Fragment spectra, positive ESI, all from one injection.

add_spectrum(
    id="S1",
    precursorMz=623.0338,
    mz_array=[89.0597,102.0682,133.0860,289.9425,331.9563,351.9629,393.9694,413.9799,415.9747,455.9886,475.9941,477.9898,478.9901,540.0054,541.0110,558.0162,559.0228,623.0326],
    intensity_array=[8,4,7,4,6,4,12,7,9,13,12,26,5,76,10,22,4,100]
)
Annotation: Fragments with one fitting formula: 133.0860 C6H13O3+, 89.0597 C4H9O2+. Retention time: 288 s.

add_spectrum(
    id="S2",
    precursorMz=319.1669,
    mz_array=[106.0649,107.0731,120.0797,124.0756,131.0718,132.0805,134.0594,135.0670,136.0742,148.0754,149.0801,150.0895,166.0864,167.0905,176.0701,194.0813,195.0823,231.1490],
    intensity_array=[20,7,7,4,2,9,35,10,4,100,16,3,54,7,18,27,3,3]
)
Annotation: Likely formula C17H22N2O4 ([M+H]+, ion C17H23N2O4+). Estimated probability 0.87. Retention time: 247 s.
Fragment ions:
194.0813 C10H12NO3+
176.0701 C10H10NO2+
166.0864 C9H12NO2+
148.0754 C9H10NO+
135.0670 C8H9NO+•
134.0594 C8H8NO+
132.0805 C9H10N+
124.0756 C7H10NO+
106.0649 C7H8N+

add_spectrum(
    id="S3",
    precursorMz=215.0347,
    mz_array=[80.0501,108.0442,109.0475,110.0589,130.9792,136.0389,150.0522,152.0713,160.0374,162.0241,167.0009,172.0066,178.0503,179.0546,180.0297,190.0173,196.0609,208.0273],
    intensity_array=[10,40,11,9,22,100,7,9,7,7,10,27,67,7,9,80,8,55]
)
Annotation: Likely calcium adduct ion: CaC6H11N2O4+. Estimated probability 0.74. Retention time: 177 s.

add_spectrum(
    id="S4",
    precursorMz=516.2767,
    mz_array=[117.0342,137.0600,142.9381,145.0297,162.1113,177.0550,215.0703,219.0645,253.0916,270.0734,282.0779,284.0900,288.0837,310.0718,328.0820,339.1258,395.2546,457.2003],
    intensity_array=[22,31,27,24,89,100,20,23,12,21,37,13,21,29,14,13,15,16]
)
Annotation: Mass differences fit C3H9N to 457.2003. Fragments with one fitting formula: 137.0600 C8H9O2+. Retention time: 312 s.

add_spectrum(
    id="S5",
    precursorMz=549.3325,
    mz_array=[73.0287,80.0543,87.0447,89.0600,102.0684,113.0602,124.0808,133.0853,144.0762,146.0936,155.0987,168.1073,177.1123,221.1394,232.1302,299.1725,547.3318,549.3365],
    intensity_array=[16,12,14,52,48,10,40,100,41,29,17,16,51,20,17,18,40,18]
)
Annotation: Fragments with one fitting formula: 144.0762 C5H10N3O2+, 113.0602 C6H9O2+, 89.0600 C4H9O2+, 73.0287 C3H5O2+. Possible markers: 89.0600 (polyethylene glycol unit). Retention time: 288 s.

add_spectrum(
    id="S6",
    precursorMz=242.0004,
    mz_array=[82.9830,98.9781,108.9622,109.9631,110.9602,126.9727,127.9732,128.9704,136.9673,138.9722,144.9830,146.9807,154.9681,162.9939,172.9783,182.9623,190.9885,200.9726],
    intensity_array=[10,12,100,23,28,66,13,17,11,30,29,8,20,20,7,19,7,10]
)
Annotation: Likely inorganic or metal-containing ion. Estimated probability 0.80. Retention time: 12 s.

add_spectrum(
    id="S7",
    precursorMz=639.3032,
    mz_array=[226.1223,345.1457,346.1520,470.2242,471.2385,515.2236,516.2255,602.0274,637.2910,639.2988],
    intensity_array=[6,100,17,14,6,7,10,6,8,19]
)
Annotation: Likely formula C33H42N4O9 ([M+H]+, ion C33H43N4O9+). Retention time: 260 s.

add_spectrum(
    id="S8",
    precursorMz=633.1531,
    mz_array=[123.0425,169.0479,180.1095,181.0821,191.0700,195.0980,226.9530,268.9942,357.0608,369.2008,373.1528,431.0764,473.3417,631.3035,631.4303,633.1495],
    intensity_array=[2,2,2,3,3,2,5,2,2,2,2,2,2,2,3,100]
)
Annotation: Likely siloxane background ion. This scan alone may not settle the call. Estimated probability 0.93. Retention time: 566 s.

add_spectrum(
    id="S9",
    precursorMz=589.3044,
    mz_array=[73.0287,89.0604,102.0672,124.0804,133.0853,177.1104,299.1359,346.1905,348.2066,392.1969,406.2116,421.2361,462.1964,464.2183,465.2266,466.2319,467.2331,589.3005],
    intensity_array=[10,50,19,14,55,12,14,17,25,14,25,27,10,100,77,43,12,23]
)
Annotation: Likely formula C33H40N4O6 ([M+H]+, ion C33H41N4O6+). Class: Tetrapyrroles and derivatives. Estimated probability 0.72. Retention time: 291 s.
Candidates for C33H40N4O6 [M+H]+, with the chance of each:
CC=C1C(=CC2=NC(=Cc3[nH]c(CC4NC(=O)C(CC)=C4C)c(C)c3CCC(=O)O)C(CCC(=O)O)=C2C)NC(=O)C1C (in silico): 0.10
not listed: 0.90
Fragment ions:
589.3005 precursor
466.2319 C26H32N3O5+
465.2266 C28H33O6+
464.2183 C26H30N3O5+
421.2361 C27H33O4+
406.2116 C24H28N3O3+
392.1969 C23H26N3O3+
348.2066 C22H26N3O+
346.1905 C22H24N3O+
73.0287 C3H5O2+

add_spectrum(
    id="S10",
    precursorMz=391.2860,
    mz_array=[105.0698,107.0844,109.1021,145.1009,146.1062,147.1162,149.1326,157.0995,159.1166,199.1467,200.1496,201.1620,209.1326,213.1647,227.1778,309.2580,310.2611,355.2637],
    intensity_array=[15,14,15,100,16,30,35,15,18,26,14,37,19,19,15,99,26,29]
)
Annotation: [M+H]+ of C24H38O4; best candidate, uncertain: 12-Ketolithocholic acid, CC(CCC(=O)O)C1CCC2C3CCC4CC(O)CCC4(C)C3CC(=O)C12C. Class: Steroids and steroid derivatives. Estimated probability 0.54. Retention time: 357 s.
Candidates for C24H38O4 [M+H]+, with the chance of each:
12-Ketolithocholic acid, CC(CCC(=O)O)C1CCC2C3CCC4CC(O)CCC4(C)C3CC(=O)C12C: 0.54
CC(CC(O)C(=O)O)C1CCC2C3CCC4CCCCC4(C)C3CC(=O)C12C: 0.05
7beta-Hydroxy-12-oxo-5beta-cholan-24-oic Acid, CC(CCC(=O)O)C1CCC2C3C(O)CC4CCCCC4(C)C3CC(=O)C12C: 0.04
not listed: 0.37
Fragment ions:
355.2637 C24H35O2+ (loss of 2 H2O)
309.2580 C23H33+ (loss of CH6O4)
209.1326 C16H17+
159.1166 C12H15+
149.1326 C11H17+
147.1162 C11H15+
145.1009 C11H13+
109.1021 C8H13+
105.0698 C8H9+

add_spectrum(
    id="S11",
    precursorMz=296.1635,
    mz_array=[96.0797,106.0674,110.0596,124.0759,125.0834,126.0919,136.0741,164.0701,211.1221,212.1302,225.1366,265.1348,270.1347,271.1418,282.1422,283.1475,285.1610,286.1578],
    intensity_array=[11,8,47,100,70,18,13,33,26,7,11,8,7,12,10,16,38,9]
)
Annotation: Candidate ion formulas, none certain: C12H27NO5P+ (40% of fragment height). Fragments with one fitting formula: 124.0759 C7H10NO+, 110.0596 C6H8NO+. Retention time: 264 s.

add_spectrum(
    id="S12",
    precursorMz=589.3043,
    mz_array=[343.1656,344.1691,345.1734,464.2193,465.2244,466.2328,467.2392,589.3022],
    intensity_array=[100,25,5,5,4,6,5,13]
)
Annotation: [M+H]+ of C33H40N4O6; best candidate, uncertain: C=CC1=C(C)C(CC2=NC(=Cc3[nH]c(CC4NC(=O)C(C)=C4CC)c(C)c3CCC(=O)O)C(CCC(=O)O)=C2C)NC1=O. Class: Tetrapyrroles and derivatives. Estimated probability 0.55. Retention time: 260 s.
Candidates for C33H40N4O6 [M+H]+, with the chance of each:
C=CC1=C(C)C(CC2=NC(=Cc3[nH]c(CC4NC(=O)C(C)=C4CC)c(C)c3CCC(=O)O)C(CCC(=O)O)=C2C)NC1=O: 0.55
not listed: 0.45
Fragment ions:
589.3022 precursor
466.2328 C26H32N3O5+
343.1656 C19H23N2O4+

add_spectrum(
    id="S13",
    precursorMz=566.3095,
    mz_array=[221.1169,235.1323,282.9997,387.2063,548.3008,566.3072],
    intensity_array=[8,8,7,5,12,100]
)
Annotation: Likely formula C31H45NO7 ([M+Na]+, ion C31H45NNaO7+). This scan alone may not settle the call. Estimated probability 0.82. Retention time: 341 s.
Candidates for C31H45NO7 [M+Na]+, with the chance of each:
CC(CCC(=O)Nc1ccc(O)c(C(=O)O)c1)C1CCC2C3C(O)CC4CC(O)CCC4(C)C3CC(O)C12C (in silico): 0.14
not listed: 0.86
Fragment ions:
566.3072 precursor
235.1323 C14H19O3+
221.1169 C13H17O3+

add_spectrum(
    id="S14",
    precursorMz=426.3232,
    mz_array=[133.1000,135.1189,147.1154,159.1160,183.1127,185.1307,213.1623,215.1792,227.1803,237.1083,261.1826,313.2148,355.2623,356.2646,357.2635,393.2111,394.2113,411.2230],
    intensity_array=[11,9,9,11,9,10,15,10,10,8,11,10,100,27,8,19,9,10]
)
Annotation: Likely cholic acid, CC(CCC(=O)O)C1CCC2C3C(O)CC4CC(O)CCC4(C)C3CC(O)C12C or a close isomer (C24H40O5, [M+NH4]+). This scan alone may not settle the call. Estimated probability 0.82. Retention time: 329 s.
Candidates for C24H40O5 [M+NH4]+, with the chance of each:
Muricholic acid, CC(CCC(=O)O)C1CCC2C3C(O)C(O)C4CC(O)CCC4(C)C3CCC12C: 0.23
cholic acid, CC(CCC(=O)O)C1CCC2C3C(O)CC4CC(O)CCC4(C)C3CC(O)C12C: 0.09
1,3,12-Trihydroxycholan-24-oic acid, CC(CCC(=O)O)C1CCC2C3CCC4CC(O)CC(O)C4(C)C3CC(O)C12C: 0.04
not listed: 0.64
Fragment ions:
357.2635 C20H37O5+ (loss of C4H7N)
355.2623 C24H35O2+ (loss of H9NO3)
215.1792 C16H23+
159.1160 C12H15+

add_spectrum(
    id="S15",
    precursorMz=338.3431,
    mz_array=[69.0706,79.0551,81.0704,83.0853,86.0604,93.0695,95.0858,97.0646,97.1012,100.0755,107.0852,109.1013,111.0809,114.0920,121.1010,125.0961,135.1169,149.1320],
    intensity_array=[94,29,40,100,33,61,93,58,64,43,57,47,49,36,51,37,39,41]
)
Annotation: A weak lead: FA 22:1 amide, C22H43NO, [M+H]+. Estimated probability 0.56. Retention time: 592 s.
Fragment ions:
149.1320 C11H17+
135.1169 C10H15+
125.0961 C8H13O+
121.1010 C9H13+
114.0920 C6H12NO+
111.0809 C7H11O+
109.1013 C8H13+
107.0852 C8H11+
100.0755 C5H10NO+
97.1012 C7H13+
97.0646 C6H9O+
95.0858 C7H11+
93.0695 C7H9+
86.0604 C4H8NO+
83.0853 C6H11+
81.0704 C6H9+
79.0551 C6H7+
69.0706 C5H9+

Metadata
Organism or sample type: Homo sapiens
MS platform: maXis
Preparation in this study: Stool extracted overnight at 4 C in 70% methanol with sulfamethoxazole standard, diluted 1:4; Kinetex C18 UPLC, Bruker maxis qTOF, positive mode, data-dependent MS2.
Material: feces
Clinical group: Crohn's disease
Study: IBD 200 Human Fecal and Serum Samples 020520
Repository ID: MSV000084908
